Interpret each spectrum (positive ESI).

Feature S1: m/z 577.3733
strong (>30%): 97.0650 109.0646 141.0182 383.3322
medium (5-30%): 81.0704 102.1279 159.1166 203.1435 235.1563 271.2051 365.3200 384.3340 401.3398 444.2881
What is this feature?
Likely formula C33H52O8 ([M+H]+, ion C33H53O8+). Observed at 363 s.
Fragment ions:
383.3322 = C27H43O+
365.3200 = C27H41+
271.2051 = C19H27O+
203.1435 = C14H19O+
159.1166 = C12H15+
141.0182 = C6H5O4+
109.0646 = C7H9O+
97.0650 = C6H9O+
81.0704 = C6H9+
Ranked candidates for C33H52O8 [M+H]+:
CC(C)CCCC(C)C1C(OC2OC(C(=O)O)C(O)C(O)C2O)CC2C3CCC4=CC(=O)CCC4(C)C3CCC21C (in silico) (5%)
CC(CCCC(C)C1CCC2C3CCC4=CC(=O)CCC4(C)C3CCC12C)COC1OC(C(=O)O)C(O)C(O)C1O (in silico) (3%)
CC(C)CCC(OC1OC(C(=O)O)C(O)C(O)C1O)C(C)C1CCC2C3CCC4=CC(=O)CCC4(C)C3CCC12C (in silico) (3%)
something else (89%)

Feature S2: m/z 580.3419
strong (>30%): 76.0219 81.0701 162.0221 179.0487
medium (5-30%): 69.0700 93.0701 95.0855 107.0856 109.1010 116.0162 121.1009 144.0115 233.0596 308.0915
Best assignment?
Likely formula C30H49N3O6S ([M+H]+, ion C30H50N3O6S+). Class: Carboxylic acids and derivatives. Observed at 364 s.
Fragment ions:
162.0221 = C5H8NO3S+
144.0115 = C5H6NO2S+
121.1009 = C9H13+
116.0162 = C4H6NOS+
109.1010 = C8H13+
107.0856 = C8H11+
95.0855 = C7H11+
93.0701 = C7H9+
81.0701 = C6H9+
76.0219 = C2H6NS+
69.0700 = C5H9+
Ranked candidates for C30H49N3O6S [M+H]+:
CC(C)=CCCC(C)=CCCC(C)=CCCC(C)=CCSCC(NC(=O)CCC(N)C(=O)O)C(=O)NCC(=O)O (47%)
CC(C)=CCCC(C)=CCCC(C)=CCCC(C)=CCNC(CCC(=O)NC(CS)C(=O)NCC(=O)O)C(=O)O (14%)
something else (39%)

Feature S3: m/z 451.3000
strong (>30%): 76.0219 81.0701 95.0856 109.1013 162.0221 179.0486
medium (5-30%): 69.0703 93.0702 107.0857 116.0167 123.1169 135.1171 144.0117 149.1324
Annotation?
Likely formula C25H42N2O3S ([M+H]+, ion C25H43N2O3S+). Observed at 366 s.
Fragment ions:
162.0221 = C5H8NO3S+
149.1324 = C11H17+
144.0117 = C5H6NO2S+
135.1171 = C10H15+
123.1169 = C9H15+
116.0167 = C4H6NOS+
109.1013 = C8H13+
107.0857 = C8H11+
95.0856 = C7H11+
93.0702 = C7H9+
81.0701 = C6H9+
76.0219 = C2H6NS+
69.0703 = C5H9+
Ranked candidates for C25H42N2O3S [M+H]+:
S-[(2E,6E,10E)-geranylgeranyl]-cysteinylglycine, CC(C)=CCCC(C)=CCCC(C)=CCCC(C)=CCSCC(N)C(=O)NCC(=O)O (47%)
something else (53%)

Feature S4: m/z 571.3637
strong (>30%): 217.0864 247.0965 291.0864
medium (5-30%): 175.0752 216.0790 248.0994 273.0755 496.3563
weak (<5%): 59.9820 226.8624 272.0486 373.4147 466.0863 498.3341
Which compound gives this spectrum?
Tentative formulas, best first: C34H51O7+, score 0.81. If right, neutral C34H50O7, [M+H]+. Under C34H51O7+: main product ions: 291.0864 C15H15O6+, 273.0755 C15H13O5+, 247.0965 C14H15O4+, 217.0864 C13H13O3+, 175.0752 C11H11O2+. Observed at 367 s.

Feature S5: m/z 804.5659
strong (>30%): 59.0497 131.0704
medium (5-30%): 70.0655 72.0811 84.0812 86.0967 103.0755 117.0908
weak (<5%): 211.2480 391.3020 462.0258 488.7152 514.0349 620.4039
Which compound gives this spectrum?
Best ion formula, uncertain: C39H82NO15+. Observed at 367 s.
Fragment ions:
131.0704 = C6H11O3+
117.0908 = C6H13O2+
103.0755 = C5H11O2+
59.0497 = C3H7O+
Ranked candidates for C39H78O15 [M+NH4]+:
CC(O)COC(C)COC(C)COC(C)COC(C)COC(C)COC(C)COC(C)COC(C)COC(C)COC(C)COC(C)COC(C)C(=O)O (in silico) (11%)
CC(O)COC(C)COC(C)COC(C)COC(C)COC(C)COC(C)COC(C)COC(C)COC(C)COC(C)COC(C)COCCC(=O)O (6%)
something else (83%)

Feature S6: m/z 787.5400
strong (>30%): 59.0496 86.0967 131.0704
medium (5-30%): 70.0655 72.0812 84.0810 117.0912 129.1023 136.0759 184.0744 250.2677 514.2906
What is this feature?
Small ions: 136.0759 C8H10NO+, 131.0704 C6H11O3+, 129.1023 C6H13N2O+, 117.0912 C6H13O2+, 86.0967 C5H12N+, 84.0810 C5H10N+, 72.0812 C4H10N+, 70.0655 C4H8N+, 59.0496 C3H7O+. Observed at 369 s.

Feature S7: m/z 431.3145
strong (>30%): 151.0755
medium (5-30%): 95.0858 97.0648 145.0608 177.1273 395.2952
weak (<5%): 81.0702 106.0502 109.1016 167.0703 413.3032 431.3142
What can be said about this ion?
[M+H]+ of C27H42O4, probably CC(CCCC(C)C1CCC2C3C(O)CC4=CC(=O)CCC4(C)C3CCC12C)C(=O)O. This scan alone may not settle the call. Observed at 370 s.
Fragment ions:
431.3142 = precursor
395.2952 = C27H39O2+
177.1273 = C12H17O+
167.0703 = C9H11O3+
151.0755 = C9H11O2+
109.1016 = C8H13+
97.0648 = C6H9O+
95.0858 = C7H11+
Ranked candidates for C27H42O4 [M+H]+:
CC(CCCC(C)C1CCC2C3C(O)CC4=CC(=O)CCC4(C)C3CCC12C)C(=O)O (76%)
something else (24%)

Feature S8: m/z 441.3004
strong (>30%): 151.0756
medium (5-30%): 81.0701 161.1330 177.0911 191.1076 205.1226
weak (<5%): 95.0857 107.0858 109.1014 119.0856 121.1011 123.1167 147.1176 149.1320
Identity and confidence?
[M+H]+ of C28H40O4; a weak lead is 13'-carboxy-gamma-tocotrienol, CC(=CCCC(C)=CCCC1(C)CCc2cc(O)c(C)c(C)c2O1)CCC=C(C)C(=O)O or something close to it. Observed at 373 s.
Fragment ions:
205.1226 = C13H17O2+
191.1076 = C12H15O2+
177.0911 = C11H13O2+
161.1330 = C12H17+
151.0756 = C9H11O2+
149.1320 = C11H17+
109.1014 = C8H13+
107.0858 = C8H11+
95.0857 = C7H11+
81.0701 = C6H9+
Ranked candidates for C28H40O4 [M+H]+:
13'-carboxy-gamma-tocotrienol, CC(=CCCC(C)=CCCC1(C)CCc2cc(O)c(C)c(C)c2O1)CCC=C(C)C(=O)O (24%)
CC(=CCCC(C)=CCCC1(C)CCc2c(C)c(O)cc(C)c2O1)CCC=C(C)C(=O)O (5%)
something else (71%)

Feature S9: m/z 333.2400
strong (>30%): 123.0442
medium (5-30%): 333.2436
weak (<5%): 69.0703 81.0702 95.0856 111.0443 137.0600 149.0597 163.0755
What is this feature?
Best ion formula, uncertain: C19H34NaO3+. This ion alone may not settle the call. Observed at 374 s.
Fragment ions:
333.2436 = precursor
123.0442 = C7H7O2+

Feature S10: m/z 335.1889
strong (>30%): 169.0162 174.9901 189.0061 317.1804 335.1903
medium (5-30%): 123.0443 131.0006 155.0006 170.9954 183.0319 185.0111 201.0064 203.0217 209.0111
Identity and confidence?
Small ions: 123.0443 C7H7O2+. Observed at 377 s.

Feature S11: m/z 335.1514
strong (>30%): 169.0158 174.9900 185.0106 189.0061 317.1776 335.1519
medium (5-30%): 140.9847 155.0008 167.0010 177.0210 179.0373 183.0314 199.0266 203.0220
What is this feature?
Reads as nickel adduct ion (NiC16H27N3O+). This scan alone may not settle the call. Observed at 377 s.

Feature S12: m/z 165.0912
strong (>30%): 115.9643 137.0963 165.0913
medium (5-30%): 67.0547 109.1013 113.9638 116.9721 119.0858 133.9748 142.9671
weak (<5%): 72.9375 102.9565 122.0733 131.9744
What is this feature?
Best ion formula, uncertain: C10H13O2+. Observed at 380 s.

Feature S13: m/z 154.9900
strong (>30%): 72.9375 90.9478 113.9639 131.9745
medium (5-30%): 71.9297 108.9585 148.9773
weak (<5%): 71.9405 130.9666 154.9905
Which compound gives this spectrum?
Likely inorganic or metal-containing ion. Observed at 381 s.

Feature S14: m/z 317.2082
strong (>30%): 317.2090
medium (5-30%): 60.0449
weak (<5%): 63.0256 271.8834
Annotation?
Best ion formula, uncertain: C18H30NaO3+. This scan alone may not settle the call. Observed at 381 s.

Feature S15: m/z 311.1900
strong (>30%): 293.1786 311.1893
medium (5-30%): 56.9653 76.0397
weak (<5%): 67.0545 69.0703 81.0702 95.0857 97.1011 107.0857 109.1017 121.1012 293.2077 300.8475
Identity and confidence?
Small ions: 121.1012 C9H13+, 109.1017 C8H13+, 107.0857 C8H11+, 97.1011 C7H13+, 95.0857 C7H11+, 81.0702 C6H9+, 76.0397 C2H6NO2+, 69.0703 C5H9+, 67.0545 C5H7+. Observed at 382 s.

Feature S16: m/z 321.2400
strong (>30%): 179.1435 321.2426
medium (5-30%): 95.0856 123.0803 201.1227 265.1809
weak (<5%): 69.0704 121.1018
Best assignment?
Small ions: 121.1018 C9H13+, 95.0856 C7H11+, 69.0704 C5H9+. Tentative formulas, best first: C18H34NaO3+, score 0.09. Observed at 382 s.

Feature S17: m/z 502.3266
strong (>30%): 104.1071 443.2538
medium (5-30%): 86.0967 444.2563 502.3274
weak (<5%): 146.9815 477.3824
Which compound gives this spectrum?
Likely formula C24H50NO6P ([M+Na]+, ion C24H50NNaO6P+). Observed at 383 s.
Fragment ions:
502.3274 = precursor
443.2538 = C21H41NaO6P+
104.1071 = C5H14NO+
86.0967 = C5H12N+

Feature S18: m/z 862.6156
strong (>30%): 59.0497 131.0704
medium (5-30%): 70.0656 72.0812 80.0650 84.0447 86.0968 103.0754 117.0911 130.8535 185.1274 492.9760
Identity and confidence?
Small ions: 131.0704 C6H11O3+, 117.0911 C6H13O2+, 103.0754 C5H11O2+, 86.0968 C5H12N+, 84.0447 C4H6NO+, 72.0812 C4H10N+, 70.0656 C4H8N+, 59.0497 C3H7O+. Often a marker: 86.0968 (leucine or isoleucine immonium); isomers are possible. Observed at 384 s.

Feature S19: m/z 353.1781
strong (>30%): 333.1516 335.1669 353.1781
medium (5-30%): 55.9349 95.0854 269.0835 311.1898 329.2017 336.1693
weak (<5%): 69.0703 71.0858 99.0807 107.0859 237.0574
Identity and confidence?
Mass differences fit H2O to 335.1669. Tentative formulas, best first: C19H29O4S+, score 0.85. Under C19H29O4S+: fragment formulas: 335.1669 C19H27O3S+, 269.0835 C13H17O4S+, 237.0574 C12H13O3S+, 107.0859 C8H11+, 99.0807 C6H11O+, 95.0854 C7H11+, 71.0858 C5H11+, 69.0703 C5H9+. Observed at 384 s.

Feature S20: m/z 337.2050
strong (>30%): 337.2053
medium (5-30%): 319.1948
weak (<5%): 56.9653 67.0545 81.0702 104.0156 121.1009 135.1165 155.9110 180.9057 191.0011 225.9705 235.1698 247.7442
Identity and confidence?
Mass differences fit H2O to 319.1948. Small ions: 135.1165 C10H15+, 121.1009 C9H13+, 81.0702 C6H9+, 67.0545 C5H7+. Tentative formulas, best first: C16H33O5S+, score 0.12. Observed at 384 s.

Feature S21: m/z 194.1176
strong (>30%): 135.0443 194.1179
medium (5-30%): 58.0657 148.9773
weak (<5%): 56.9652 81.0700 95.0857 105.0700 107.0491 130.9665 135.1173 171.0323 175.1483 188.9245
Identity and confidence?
Tentatively (4-carboxyphenyl)methyl-trimethylazanium, C[N+](C)(C)Cc1ccc(C(=O)O)cc1 (C11H16NO2, [M]+). Observed at 385 s.
Fragment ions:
194.1179 = precursor
135.0443 = C8H7O2+
81.0700 = C6H9+
58.0657 = C3H8N+
Ranked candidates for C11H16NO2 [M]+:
(4-carboxyphenyl)methyl-trimethylazanium, C[N+](C)(C)Cc1ccc(C(=O)O)cc1 (55%)
(3-carboxyphenyl)methyl-trimethylazanium, C[N+](C)(C)Cc1cccc(C(=O)O)c1 (6%)
something else (39%)

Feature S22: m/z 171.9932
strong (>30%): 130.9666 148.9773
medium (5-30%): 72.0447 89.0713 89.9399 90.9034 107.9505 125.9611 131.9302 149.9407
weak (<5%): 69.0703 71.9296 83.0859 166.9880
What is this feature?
Likely inorganic or metal-containing ion. Observed at 386 s.

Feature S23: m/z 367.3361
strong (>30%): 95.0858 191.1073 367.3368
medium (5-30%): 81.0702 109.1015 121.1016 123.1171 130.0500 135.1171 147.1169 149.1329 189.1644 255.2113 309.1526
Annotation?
Composition C27H43+; not identified further. This scan alone may not settle the call. Observed at 386 s.
Fragment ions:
367.3368 = precursor
255.2113 = C19H27+
189.1644 = C14H21+
149.1329 = C11H17+
147.1169 = C11H15+
135.1171 = C10H15+
123.1171 = C9H15+
121.1016 = C9H13+
109.1015 = C8H13+
95.0858 = C7H11+
81.0702 = C6H9+
Ranked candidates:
7alpha-Hydroxycholesterol, CC(C)CCCC(C)C1CCC2C3C(O)C=C4CC(O)CCC4(C)C3CCC12C as [M+H-2H2O]+ (22%)
CC(C)CCCC(C)C1CCC2(O)C3CC=C4CC(O)CCC4(C)C3CCC12C as [M+H-2H2O]+ (13%)
CC(C)CCCC(C)C1CCC2C3=CC=C4CC=CCC4(C)C3CCC21C as [M+H]+ (9%)
22R-hydroxycholesterol (LMST01010086), CC(C)CCC(O)C(C)C1CCC2C3CC=C4CC(O)CCC4(C)C3CCC12C as [M+H-2H2O]+ (8%)
something else (48%)

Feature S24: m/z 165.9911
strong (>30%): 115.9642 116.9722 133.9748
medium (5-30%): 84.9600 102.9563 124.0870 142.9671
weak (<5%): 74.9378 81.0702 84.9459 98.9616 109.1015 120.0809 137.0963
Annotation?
Likely inorganic or metal-containing ion. Observed at 386 s.

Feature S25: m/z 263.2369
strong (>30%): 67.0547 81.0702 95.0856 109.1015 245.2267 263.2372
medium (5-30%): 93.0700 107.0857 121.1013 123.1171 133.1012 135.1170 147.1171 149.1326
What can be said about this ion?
Composition C18H31O+; not identified further. Observed at 387 s.
Fragment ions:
263.2372 = precursor
245.2267 = C18H29+
149.1326 = C11H17+
147.1171 = C11H15+
135.1170 = C10H15+
133.1012 = C10H13+
123.1171 = C9H15+
121.1013 = C9H13+
109.1015 = C8H13+
107.0857 = C8H11+
95.0856 = C7H11+
93.0700 = C7H9+
81.0702 = C6H9+
67.0547 = C5H7+

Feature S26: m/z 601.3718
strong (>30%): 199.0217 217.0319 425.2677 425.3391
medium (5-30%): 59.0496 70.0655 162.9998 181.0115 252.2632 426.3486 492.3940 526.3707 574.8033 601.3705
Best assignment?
Likely formula C33H54O8 ([M+Na]+, ion C33H54NaO8+). Observed at 388 s.
Fragment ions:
601.3705 = precursor
425.3391 = C27H46NaO2+
425.2677 = C25H38NaO4+
217.0319 = C6H10NaO7+
199.0217 = C6H8NaO6+
181.0115 = C6H6NaO5+
162.9998 = C6H4NaO4+
59.0496 = C3H7O+
Ranked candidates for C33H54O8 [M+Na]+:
CC(C)CC(=O)CC(C)C1CCC2C3CCC4CC(OC5OC(C(=O)O)C(O)C(O)C5O)CCC4(C)C3CCC12C (14%)
something else (86%)

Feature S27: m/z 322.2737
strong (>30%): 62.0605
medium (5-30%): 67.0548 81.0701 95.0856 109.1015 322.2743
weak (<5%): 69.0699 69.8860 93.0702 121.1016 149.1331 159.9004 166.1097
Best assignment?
Tentatively the lipid NAE 18:3 (C20H35NO2, [M+H]+). Observed at 389 s.
Fragment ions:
322.2743 = precursor
121.1016 = C9H13+
109.1015 = C8H13+
95.0856 = C7H11+
93.0702 = C7H9+
81.0701 = C6H9+
67.0548 = C5H7+
62.0605 = C2H8NO+

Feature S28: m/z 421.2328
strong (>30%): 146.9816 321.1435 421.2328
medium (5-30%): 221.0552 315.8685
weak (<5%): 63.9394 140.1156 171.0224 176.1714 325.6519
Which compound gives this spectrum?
Tentatively Tri(butoxyethyl)phosphate, CCCCOCCOP(=O)(OCCOCCCC)OCCOCCCC (C18H39O7P, [M+Na]+). Class: Organic phosphoric acids and derivatives. Observed at 390 s.
Fragment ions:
421.2328 = precursor
321.1435 = C12H27NaO6P+
221.0552 = C6H15NaO5P+
146.9816 = C2H5NaO4P+
Ranked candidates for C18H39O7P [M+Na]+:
Tri(butoxyethyl)phosphate, CCCCOCCOP(=O)(OCCOCCCC)OCCOCCCC (68%)
something else (32%)

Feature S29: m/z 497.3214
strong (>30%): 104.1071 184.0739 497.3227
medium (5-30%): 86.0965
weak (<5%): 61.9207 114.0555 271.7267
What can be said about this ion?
Small ions: 114.0555 C5H8NO2+, 104.1071 C5H14NO+, 86.0965 C5H12N+. Often a marker: 104.1071 (choline); isomers are possible. Observed at 392 s.

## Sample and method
Organism: Mus musculus
Acquired on: Q Exactive
Study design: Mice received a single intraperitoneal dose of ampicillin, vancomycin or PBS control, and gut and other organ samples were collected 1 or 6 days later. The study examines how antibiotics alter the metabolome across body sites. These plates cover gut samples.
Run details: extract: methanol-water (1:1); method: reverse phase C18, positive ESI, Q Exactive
Title: ABX 3D Mouse Plates 1-16
